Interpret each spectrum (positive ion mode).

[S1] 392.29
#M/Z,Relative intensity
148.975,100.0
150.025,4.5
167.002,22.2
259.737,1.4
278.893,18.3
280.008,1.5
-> Reads as siloxane background ion. This scan alone may not settle the call. Confidence 0.93. RT 0.4 min.

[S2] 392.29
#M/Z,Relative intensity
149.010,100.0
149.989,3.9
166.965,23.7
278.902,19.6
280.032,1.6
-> Reads as siloxane background ion. This scan alone may not settle the call. Confidence 0.93. RT 0.4 min.

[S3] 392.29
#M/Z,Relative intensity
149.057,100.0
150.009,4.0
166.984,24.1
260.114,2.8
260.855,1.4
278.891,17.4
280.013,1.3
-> Reads as siloxane background ion. This scan alone may not settle the call. Confidence 0.93. RT 0.4 min.

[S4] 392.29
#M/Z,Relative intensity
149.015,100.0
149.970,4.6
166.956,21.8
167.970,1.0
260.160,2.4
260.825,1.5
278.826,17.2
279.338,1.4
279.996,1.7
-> Reads as siloxane background ion. This scan alone may not settle the call. Confidence 0.93. RT 0.7 min.

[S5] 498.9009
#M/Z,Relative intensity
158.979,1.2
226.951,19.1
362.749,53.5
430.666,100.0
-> Reads as inorganic or metal-containing ion. Confidence 0.80. RT 1.3 min.

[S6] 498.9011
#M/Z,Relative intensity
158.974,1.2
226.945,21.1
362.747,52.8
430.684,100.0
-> Reads as inorganic or metal-containing ion. Confidence 0.65. RT 1.4 min.

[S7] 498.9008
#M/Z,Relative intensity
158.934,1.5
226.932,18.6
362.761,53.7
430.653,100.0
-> Reads as inorganic or metal-containing ion. Confidence 0.65. RT 1.4 min.

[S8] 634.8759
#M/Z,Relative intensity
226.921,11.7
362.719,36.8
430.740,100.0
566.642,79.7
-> Reads as inorganic or metal-containing ion. Confidence 0.65. RT 1.4 min.

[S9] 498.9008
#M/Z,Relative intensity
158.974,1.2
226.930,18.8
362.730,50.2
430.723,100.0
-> Reads as inorganic or metal-containing ion. Confidence 0.65. RT 1.4 min.

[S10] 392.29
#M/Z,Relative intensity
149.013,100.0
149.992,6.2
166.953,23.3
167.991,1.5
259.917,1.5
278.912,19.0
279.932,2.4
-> Reads as siloxane background ion. This scan alone may not settle the call. Confidence 0.93. RT 1.5 min.

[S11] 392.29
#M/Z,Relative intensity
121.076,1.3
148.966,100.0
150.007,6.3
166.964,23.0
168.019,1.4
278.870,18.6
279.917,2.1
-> Reads as siloxane background ion. This scan alone may not settle the call. Confidence 0.93. RT 1.5 min.

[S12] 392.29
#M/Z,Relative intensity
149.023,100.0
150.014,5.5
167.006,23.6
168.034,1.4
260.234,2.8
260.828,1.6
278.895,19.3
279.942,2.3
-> Reads as siloxane background ion. This scan alone may not settle the call. Confidence 0.93. RT 1.5 min.

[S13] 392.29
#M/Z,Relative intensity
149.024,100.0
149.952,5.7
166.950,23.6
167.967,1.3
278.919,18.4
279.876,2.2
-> Reads as siloxane background ion. This scan alone may not settle the call. Confidence 0.93. RT 1.5 min.

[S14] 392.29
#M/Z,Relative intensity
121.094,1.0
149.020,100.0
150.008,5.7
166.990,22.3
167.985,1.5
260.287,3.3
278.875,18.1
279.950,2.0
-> Reads as siloxane background ion. This scan alone may not settle the call. Confidence 0.93. RT 1.6 min.

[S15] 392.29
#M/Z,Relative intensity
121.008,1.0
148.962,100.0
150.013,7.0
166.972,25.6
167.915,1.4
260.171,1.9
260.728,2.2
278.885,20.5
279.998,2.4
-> Reads as siloxane background ion. This scan alone may not settle the call. Confidence 0.93. RT 1.6 min.

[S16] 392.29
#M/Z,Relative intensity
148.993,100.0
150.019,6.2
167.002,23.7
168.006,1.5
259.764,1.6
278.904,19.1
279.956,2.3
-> Reads as siloxane background ion. This scan alone may not settle the call. Confidence 0.93. RT 1.6 min.

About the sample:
Source: Thalassiosira pseudonana
Mass spectrometer: Thermo Scientific LTQ FT Ultra
Method: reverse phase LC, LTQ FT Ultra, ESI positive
Extract: 90:10 water:acetonitrile
Dataset: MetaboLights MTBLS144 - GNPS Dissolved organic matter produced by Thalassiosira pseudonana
